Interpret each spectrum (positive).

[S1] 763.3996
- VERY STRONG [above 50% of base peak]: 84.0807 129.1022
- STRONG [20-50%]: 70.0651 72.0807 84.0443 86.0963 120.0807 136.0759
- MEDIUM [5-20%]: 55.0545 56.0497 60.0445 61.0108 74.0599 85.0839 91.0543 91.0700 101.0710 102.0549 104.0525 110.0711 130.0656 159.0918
Fragments with one fitting formula: 159.0918 C10H11N2+, 130.0656 C9H8N+, 110.0711 C5H8N3+, 102.0549 C4H8NO2+, 101.0710 C4H9N2O+, 91.0543 C7H7+, 86.0963 C5H12N+, 84.0807 C5H10N+, 84.0443 C4H6NO+, 74.0599 C3H8NO+, 72.0807 C4H10N+, 70.0651 C4H8N+, 60.0445 C2H6NO+, 56.0497 C3H6N+, 55.0545 C4H7+. Often a marker: 110.0711 (histidine immonium), 86.0963 (leucine or isoleucine immonium), 84.0807 (lysine or pipecolate immonium); isomers are possible. RT 4.7 min.

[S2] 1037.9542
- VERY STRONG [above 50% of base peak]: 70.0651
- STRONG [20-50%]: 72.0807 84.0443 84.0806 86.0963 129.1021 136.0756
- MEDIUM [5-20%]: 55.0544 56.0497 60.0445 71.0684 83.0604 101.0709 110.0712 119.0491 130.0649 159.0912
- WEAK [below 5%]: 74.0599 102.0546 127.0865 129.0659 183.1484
Fragments with one fitting formula: 159.0912 C10H11N2+, 130.0649 C9H8N+, 110.0712 C5H8N3+, 101.0709 C4H9N2O+, 86.0963 C5H12N+, 84.0806 C5H10N+, 84.0443 C4H6NO+, 83.0604 C4H7N2+, 72.0807 C4H10N+, 70.0651 C4H8N+, 60.0445 C2H6NO+, 56.0497 C3H6N+, 55.0544 C4H7+. Often a marker: 110.0712 (histidine immonium), 86.0963 (leucine or isoleucine immonium), 84.0806 (lysine or pipecolate immonium); isomers are possible. RT 4.7 min.

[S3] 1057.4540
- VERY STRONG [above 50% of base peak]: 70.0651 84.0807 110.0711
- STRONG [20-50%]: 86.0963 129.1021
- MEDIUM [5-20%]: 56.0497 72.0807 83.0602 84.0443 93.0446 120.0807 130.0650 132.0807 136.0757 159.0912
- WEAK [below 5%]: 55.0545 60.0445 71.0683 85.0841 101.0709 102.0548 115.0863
Fragments with one fitting formula: 159.0912 C10H11N2+, 132.0807 C9H10N+, 130.0650 C9H8N+, 110.0711 C5H8N3+, 93.0446 C5H5N2+, 86.0963 C5H12N+, 84.0807 C5H10N+, 84.0443 C4H6NO+, 83.0602 C4H7N2+, 72.0807 C4H10N+, 70.0651 C4H8N+, 56.0497 C3H6N+. Often a marker: 110.0711 (histidine immonium), 86.0963 (leucine or isoleucine immonium), 84.0807 (lysine or pipecolate immonium); isomers are possible. RT 4.8 min.

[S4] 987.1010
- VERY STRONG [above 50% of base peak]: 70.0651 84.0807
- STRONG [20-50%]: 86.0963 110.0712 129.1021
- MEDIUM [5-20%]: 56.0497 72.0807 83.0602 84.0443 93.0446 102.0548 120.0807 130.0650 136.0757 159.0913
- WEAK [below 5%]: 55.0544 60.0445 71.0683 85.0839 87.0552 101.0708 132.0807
Fragments with one fitting formula: 159.0913 C10H11N2+, 130.0650 C9H8N+, 110.0712 C5H8N3+, 102.0548 C4H8NO2+, 93.0446 C5H5N2+, 86.0963 C5H12N+, 84.0807 C5H10N+, 84.0443 C4H6NO+, 83.0602 C4H7N2+, 72.0807 C4H10N+, 70.0651 C4H8N+, 56.0497 C3H6N+. Often a marker: 110.0712 (histidine immonium), 86.0963 (leucine or isoleucine immonium), 84.0807 (lysine or pipecolate immonium); isomers are possible. RT 4.8 min.

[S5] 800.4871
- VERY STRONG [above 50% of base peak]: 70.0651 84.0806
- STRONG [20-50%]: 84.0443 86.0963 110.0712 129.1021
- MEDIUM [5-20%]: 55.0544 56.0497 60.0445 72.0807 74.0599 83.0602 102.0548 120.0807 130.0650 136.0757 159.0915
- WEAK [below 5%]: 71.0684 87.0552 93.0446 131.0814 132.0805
Fragments with one fitting formula: 159.0915 C10H11N2+, 130.0650 C9H8N+, 110.0712 C5H8N3+, 102.0548 C4H8NO2+, 86.0963 C5H12N+, 84.0806 C5H10N+, 84.0443 C4H6NO+, 83.0602 C4H7N2+, 74.0599 C3H8NO+, 72.0807 C4H10N+, 70.0651 C4H8N+, 60.0445 C2H6NO+, 56.0497 C3H6N+, 55.0544 C4H7+. Often a marker: 110.0712 (histidine immonium), 86.0963 (leucine or isoleucine immonium), 84.0806 (lysine or pipecolate immonium); isomers are possible. RT 4.8 min.

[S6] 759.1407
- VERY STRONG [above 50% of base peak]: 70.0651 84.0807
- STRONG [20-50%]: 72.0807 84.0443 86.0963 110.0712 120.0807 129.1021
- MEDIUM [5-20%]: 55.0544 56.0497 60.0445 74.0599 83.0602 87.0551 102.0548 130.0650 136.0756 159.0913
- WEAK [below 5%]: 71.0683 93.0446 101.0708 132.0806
Fragments with one fitting formula: 159.0913 C10H11N2+, 130.0650 C9H8N+, 110.0712 C5H8N3+, 102.0548 C4H8NO2+, 87.0551 C3H7N2O+, 86.0963 C5H12N+, 84.0807 C5H10N+, 84.0443 C4H6NO+, 83.0602 C4H7N2+, 74.0599 C3H8NO+, 72.0807 C4H10N+, 70.0651 C4H8N+, 60.0445 C2H6NO+, 56.0497 C3H6N+, 55.0544 C4H7+. Often a marker: 110.0712 (histidine immonium), 86.0963 (leucine or isoleucine immonium), 84.0807 (lysine or pipecolate immonium); isomers are possible. RT 4.8 min.

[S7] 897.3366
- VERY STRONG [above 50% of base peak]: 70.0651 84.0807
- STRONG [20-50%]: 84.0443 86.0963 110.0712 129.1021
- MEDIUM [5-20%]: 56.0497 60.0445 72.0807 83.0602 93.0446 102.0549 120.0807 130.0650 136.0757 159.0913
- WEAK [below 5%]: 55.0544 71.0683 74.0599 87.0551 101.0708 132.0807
Fragments with one fitting formula: 159.0913 C10H11N2+, 130.0650 C9H8N+, 110.0712 C5H8N3+, 102.0549 C4H8NO2+, 93.0446 C5H5N2+, 86.0963 C5H12N+, 84.0807 C5H10N+, 84.0443 C4H6NO+, 83.0602 C4H7N2+, 72.0807 C4H10N+, 70.0651 C4H8N+, 60.0445 C2H6NO+, 56.0497 C3H6N+. Often a marker: 110.0712 (histidine immonium), 86.0963 (leucine or isoleucine immonium), 84.0807 (lysine or pipecolate immonium); isomers are possible. RT 4.8 min.

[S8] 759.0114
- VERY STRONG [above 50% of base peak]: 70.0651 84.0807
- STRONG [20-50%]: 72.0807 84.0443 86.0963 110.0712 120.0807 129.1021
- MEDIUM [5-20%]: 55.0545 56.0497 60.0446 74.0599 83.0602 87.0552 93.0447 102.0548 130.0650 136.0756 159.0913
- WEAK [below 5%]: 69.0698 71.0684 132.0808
Fragments with one fitting formula: 159.0913 C10H11N2+, 130.0650 C9H8N+, 110.0712 C5H8N3+, 102.0548 C4H8NO2+, 93.0447 C5H5N2+, 87.0552 C3H7N2O+, 86.0963 C5H12N+, 84.0807 C5H10N+, 84.0443 C4H6NO+, 83.0602 C4H7N2+, 74.0599 C3H8NO+, 72.0807 C4H10N+, 70.0651 C4H8N+, 60.0446 C2H6NO+, 56.0497 C3H6N+, 55.0545 C4H7+. Often a marker: 110.0712 (histidine immonium), 86.0963 (leucine or isoleucine immonium), 84.0807 (lysine or pipecolate immonium); isomers are possible. RT 4.8 min.

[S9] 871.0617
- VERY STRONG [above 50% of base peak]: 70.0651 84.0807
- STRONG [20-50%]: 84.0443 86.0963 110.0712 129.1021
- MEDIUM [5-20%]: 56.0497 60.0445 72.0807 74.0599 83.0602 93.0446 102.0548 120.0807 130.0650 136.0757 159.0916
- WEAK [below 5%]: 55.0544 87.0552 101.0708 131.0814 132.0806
Fragments with one fitting formula: 159.0916 C10H11N2+, 130.0650 C9H8N+, 110.0712 C5H8N3+, 102.0548 C4H8NO2+, 93.0446 C5H5N2+, 86.0963 C5H12N+, 84.0807 C5H10N+, 84.0443 C4H6NO+, 83.0602 C4H7N2+, 74.0599 C3H8NO+, 72.0807 C4H10N+, 70.0651 C4H8N+, 60.0445 C2H6NO+, 56.0497 C3H6N+. Often a marker: 110.0712 (histidine immonium), 86.0963 (leucine or isoleucine immonium), 84.0807 (lysine or pipecolate immonium); isomers are possible. RT 4.8 min.

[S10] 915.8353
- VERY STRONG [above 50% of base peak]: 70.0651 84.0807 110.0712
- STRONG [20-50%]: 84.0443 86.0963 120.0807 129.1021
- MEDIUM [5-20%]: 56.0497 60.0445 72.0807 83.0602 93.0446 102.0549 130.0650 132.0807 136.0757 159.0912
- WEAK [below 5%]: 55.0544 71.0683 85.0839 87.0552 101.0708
Fragments with one fitting formula: 159.0912 C10H11N2+, 132.0807 C9H10N+, 130.0650 C9H8N+, 110.0712 C5H8N3+, 102.0549 C4H8NO2+, 93.0446 C5H5N2+, 86.0963 C5H12N+, 84.0807 C5H10N+, 84.0443 C4H6NO+, 83.0602 C4H7N2+, 72.0807 C4H10N+, 70.0651 C4H8N+, 60.0445 C2H6NO+, 56.0497 C3H6N+. Often a marker: 110.0712 (histidine immonium), 86.0963 (leucine or isoleucine immonium), 84.0807 (lysine or pipecolate immonium); isomers are possible. RT 4.8 min.

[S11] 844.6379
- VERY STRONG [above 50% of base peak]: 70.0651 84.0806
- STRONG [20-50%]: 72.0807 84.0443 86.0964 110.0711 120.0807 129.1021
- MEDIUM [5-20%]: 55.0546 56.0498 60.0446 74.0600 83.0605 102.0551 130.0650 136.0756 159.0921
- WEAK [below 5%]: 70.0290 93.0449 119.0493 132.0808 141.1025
Fragments with one fitting formula: 159.0921 C10H11N2+, 130.0650 C9H8N+, 110.0711 C5H8N3+, 102.0551 C4H8NO2+, 86.0964 C5H12N+, 84.0806 C5H10N+, 84.0443 C4H6NO+, 83.0605 C4H7N2+, 74.0600 C3H8NO+, 72.0807 C4H10N+, 70.0651 C4H8N+, 60.0446 C2H6NO+, 56.0498 C3H6N+, 55.0546 C4H7+. Often a marker: 110.0711 (histidine immonium), 86.0964 (leucine or isoleucine immonium), 84.0806 (lysine or pipecolate immonium); isomers are possible. RT 4.8 min.

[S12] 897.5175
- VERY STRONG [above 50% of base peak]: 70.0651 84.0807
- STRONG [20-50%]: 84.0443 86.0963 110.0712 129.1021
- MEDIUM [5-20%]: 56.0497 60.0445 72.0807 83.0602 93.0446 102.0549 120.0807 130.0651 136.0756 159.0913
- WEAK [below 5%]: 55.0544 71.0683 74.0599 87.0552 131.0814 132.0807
Fragments with one fitting formula: 159.0913 C10H11N2+, 130.0651 C9H8N+, 110.0712 C5H8N3+, 102.0549 C4H8NO2+, 93.0446 C5H5N2+, 86.0963 C5H12N+, 84.0807 C5H10N+, 84.0443 C4H6NO+, 83.0602 C4H7N2+, 72.0807 C4H10N+, 70.0651 C4H8N+, 60.0445 C2H6NO+, 56.0497 C3H6N+. Often a marker: 110.0712 (histidine immonium), 86.0963 (leucine or isoleucine immonium), 84.0807 (lysine or pipecolate immonium); isomers are possible. RT 4.8 min.

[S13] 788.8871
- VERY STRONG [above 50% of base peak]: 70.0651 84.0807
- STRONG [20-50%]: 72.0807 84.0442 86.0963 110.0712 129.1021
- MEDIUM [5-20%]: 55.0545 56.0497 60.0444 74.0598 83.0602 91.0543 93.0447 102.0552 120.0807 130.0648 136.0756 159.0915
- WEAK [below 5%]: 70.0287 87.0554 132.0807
Fragments with one fitting formula: 159.0915 C10H11N2+, 130.0648 C9H8N+, 110.0712 C5H8N3+, 102.0552 C4H8NO2+, 93.0447 C5H5N2+, 91.0543 C7H7+, 86.0963 C5H12N+, 84.0807 C5H10N+, 84.0442 C4H6NO+, 83.0602 C4H7N2+, 74.0598 C3H8NO+, 72.0807 C4H10N+, 70.0651 C4H8N+, 60.0444 C2H6NO+, 56.0497 C3H6N+, 55.0545 C4H7+. Often a marker: 110.0712 (histidine immonium), 86.0963 (leucine or isoleucine immonium), 84.0807 (lysine or pipecolate immonium); isomers are possible. RT 4.8 min.

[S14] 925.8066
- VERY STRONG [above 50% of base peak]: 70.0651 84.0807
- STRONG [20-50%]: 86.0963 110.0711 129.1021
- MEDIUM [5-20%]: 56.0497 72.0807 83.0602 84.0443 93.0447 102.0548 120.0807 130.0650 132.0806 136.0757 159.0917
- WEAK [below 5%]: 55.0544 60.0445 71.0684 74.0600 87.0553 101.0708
Fragments with one fitting formula: 159.0917 C10H11N2+, 132.0806 C9H10N+, 130.0650 C9H8N+, 110.0711 C5H8N3+, 102.0548 C4H8NO2+, 93.0447 C5H5N2+, 86.0963 C5H12N+, 84.0807 C5H10N+, 84.0443 C4H6NO+, 83.0602 C4H7N2+, 72.0807 C4H10N+, 70.0651 C4H8N+, 56.0497 C3H6N+. Often a marker: 110.0711 (histidine immonium), 86.0963 (leucine or isoleucine immonium), 84.0807 (lysine or pipecolate immonium); isomers are possible. RT 4.8 min.

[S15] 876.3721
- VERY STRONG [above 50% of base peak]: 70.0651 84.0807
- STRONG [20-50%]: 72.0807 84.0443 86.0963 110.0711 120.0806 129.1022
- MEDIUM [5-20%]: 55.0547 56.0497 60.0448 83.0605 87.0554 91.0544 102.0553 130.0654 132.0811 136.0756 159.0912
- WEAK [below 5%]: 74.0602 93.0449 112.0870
Fragments with one fitting formula: 159.0912 C10H11N2+, 132.0811 C9H10N+, 130.0654 C9H8N+, 110.0711 C5H8N3+, 102.0553 C4H8NO2+, 91.0544 C7H7+, 87.0554 C3H7N2O+, 86.0963 C5H12N+, 84.0807 C5H10N+, 84.0443 C4H6NO+, 83.0605 C4H7N2+, 72.0807 C4H10N+, 70.0651 C4H8N+, 60.0448 C2H6NO+, 56.0497 C3H6N+, 55.0547 C4H7+. Often a marker: 110.0711 (histidine immonium), 86.0963 (leucine or isoleucine immonium), 84.0807 (lysine or pipecolate immonium); isomers are possible. RT 4.8 min.

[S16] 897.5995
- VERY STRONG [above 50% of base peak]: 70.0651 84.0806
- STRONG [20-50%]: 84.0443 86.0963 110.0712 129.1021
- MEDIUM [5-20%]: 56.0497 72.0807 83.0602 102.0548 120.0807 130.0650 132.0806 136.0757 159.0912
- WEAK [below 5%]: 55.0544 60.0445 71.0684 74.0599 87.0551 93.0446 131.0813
Fragments with one fitting formula: 159.0912 C10H11N2+, 132.0806 C9H10N+, 130.0650 C9H8N+, 110.0712 C5H8N3+, 102.0548 C4H8NO2+, 86.0963 C5H12N+, 84.0806 C5H10N+, 84.0443 C4H6NO+, 83.0602 C4H7N2+, 72.0807 C4H10N+, 70.0651 C4H8N+, 56.0497 C3H6N+. Often a marker: 110.0712 (histidine immonium), 86.0963 (leucine or isoleucine immonium), 84.0806 (lysine or pipecolate immonium); isomers are possible. RT 4.8 min.

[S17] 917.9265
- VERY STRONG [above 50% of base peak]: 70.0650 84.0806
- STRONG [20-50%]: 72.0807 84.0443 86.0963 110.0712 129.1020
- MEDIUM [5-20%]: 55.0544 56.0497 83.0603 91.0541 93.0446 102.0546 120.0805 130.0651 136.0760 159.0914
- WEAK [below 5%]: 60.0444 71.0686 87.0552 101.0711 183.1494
Fragments with one fitting formula: 159.0914 C10H11N2+, 130.0651 C9H8N+, 110.0712 C5H8N3+, 102.0546 C4H8NO2+, 93.0446 C5H5N2+, 91.0541 C7H7+, 86.0963 C5H12N+, 84.0806 C5H10N+, 84.0443 C4H6NO+, 83.0603 C4H7N2+, 72.0807 C4H10N+, 70.0650 C4H8N+, 56.0497 C3H6N+, 55.0544 C4H7+. Often a marker: 110.0712 (histidine immonium), 86.0963 (leucine or isoleucine immonium), 84.0806 (lysine or pipecolate immonium); isomers are possible. RT 4.9 min.

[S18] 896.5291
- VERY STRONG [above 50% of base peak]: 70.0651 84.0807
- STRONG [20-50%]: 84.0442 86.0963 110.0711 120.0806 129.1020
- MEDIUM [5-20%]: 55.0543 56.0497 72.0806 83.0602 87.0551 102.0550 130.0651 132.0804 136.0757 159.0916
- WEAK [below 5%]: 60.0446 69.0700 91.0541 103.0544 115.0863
Fragments with one fitting formula: 159.0916 C10H11N2+, 132.0804 C9H10N+, 130.0651 C9H8N+, 110.0711 C5H8N3+, 102.0550 C4H8NO2+, 87.0551 C3H7N2O+, 86.0963 C5H12N+, 84.0807 C5H10N+, 84.0442 C4H6NO+, 83.0602 C4H7N2+, 72.0806 C4H10N+, 70.0651 C4H8N+, 56.0497 C3H6N+, 55.0543 C4H7+. Often a marker: 110.0711 (histidine immonium), 86.0963 (leucine or isoleucine immonium), 84.0807 (lysine or pipecolate immonium); isomers are possible. RT 4.9 min.

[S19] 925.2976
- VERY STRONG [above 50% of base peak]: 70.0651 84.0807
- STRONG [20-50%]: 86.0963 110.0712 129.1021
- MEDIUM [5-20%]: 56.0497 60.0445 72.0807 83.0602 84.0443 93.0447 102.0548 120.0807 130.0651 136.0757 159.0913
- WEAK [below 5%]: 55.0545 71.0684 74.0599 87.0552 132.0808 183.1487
Fragments with one fitting formula: 159.0913 C10H11N2+, 130.0651 C9H8N+, 110.0712 C5H8N3+, 102.0548 C4H8NO2+, 93.0447 C5H5N2+, 86.0963 C5H12N+, 84.0807 C5H10N+, 84.0443 C4H6NO+, 83.0602 C4H7N2+, 72.0807 C4H10N+, 70.0651 C4H8N+, 60.0445 C2H6NO+, 56.0497 C3H6N+. Often a marker: 110.0712 (histidine immonium), 86.0963 (leucine or isoleucine immonium), 84.0807 (lysine or pipecolate immonium); isomers are possible. RT 4.9 min.

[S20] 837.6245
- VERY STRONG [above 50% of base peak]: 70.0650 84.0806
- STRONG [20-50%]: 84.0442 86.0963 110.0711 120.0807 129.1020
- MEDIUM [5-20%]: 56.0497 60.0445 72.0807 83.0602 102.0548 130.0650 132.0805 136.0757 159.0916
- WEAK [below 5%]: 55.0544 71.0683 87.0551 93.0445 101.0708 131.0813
Fragments with one fitting formula: 159.0916 C10H11N2+, 132.0805 C9H10N+, 130.0650 C9H8N+, 110.0711 C5H8N3+, 102.0548 C4H8NO2+, 86.0963 C5H12N+, 84.0806 C5H10N+, 84.0442 C4H6NO+, 83.0602 C4H7N2+, 72.0807 C4H10N+, 70.0650 C4H8N+, 60.0445 C2H6NO+, 56.0497 C3H6N+. Often a marker: 110.0711 (histidine immonium), 86.0963 (leucine or isoleucine immonium), 84.0806 (lysine or pipecolate immonium); isomers are possible. RT 4.9 min.

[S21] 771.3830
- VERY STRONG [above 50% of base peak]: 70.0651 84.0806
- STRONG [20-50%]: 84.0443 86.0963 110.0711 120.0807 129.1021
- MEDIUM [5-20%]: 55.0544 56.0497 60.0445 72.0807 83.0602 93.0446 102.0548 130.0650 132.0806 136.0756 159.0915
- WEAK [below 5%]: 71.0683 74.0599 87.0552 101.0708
Fragments with one fitting formula: 159.0915 C10H11N2+, 132.0806 C9H10N+, 130.0650 C9H8N+, 110.0711 C5H8N3+, 102.0548 C4H8NO2+, 93.0446 C5H5N2+, 86.0963 C5H12N+, 84.0806 C5H10N+, 84.0443 C4H6NO+, 83.0602 C4H7N2+, 72.0807 C4H10N+, 70.0651 C4H8N+, 60.0445 C2H6NO+, 56.0497 C3H6N+, 55.0544 C4H7+. Often a marker: 110.0711 (histidine immonium), 86.0963 (leucine or isoleucine immonium), 84.0806 (lysine or pipecolate immonium); isomers are possible. RT 4.9 min.

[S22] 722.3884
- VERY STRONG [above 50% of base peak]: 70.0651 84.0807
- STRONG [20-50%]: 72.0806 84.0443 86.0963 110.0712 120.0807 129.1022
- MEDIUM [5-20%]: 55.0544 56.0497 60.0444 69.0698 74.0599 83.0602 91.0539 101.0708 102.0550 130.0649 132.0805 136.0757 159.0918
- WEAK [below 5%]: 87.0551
Fragments with one fitting formula: 159.0918 C10H11N2+, 132.0805 C9H10N+, 130.0649 C9H8N+, 110.0712 C5H8N3+, 102.0550 C4H8NO2+, 101.0708 C4H9N2O+, 91.0539 C7H7+, 86.0963 C5H12N+, 84.0807 C5H10N+, 84.0443 C4H6NO+, 83.0602 C4H7N2+, 74.0599 C3H8NO+, 72.0806 C4H10N+, 70.0651 C4H8N+, 69.0698 C5H9+, 60.0444 C2H6NO+, 56.0497 C3H6N+, 55.0544 C4H7+. Often a marker: 110.0712 (histidine immonium), 86.0963 (leucine or isoleucine immonium), 84.0807 (lysine or pipecolate immonium); isomers are possible. RT 4.9 min.

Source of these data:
Source: Mus musculus
Mass spectrometer: Q Exactive
Study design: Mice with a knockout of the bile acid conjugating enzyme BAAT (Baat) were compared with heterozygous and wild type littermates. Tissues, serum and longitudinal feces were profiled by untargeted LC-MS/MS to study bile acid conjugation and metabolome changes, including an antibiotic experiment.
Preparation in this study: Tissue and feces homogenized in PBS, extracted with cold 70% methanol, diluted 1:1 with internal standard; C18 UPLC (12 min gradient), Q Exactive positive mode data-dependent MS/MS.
Sample: extract: 70% methanol; material: liver
Study: BAAT knockout mouse metabolome
Tags: Mouse, bile acid, BAAT
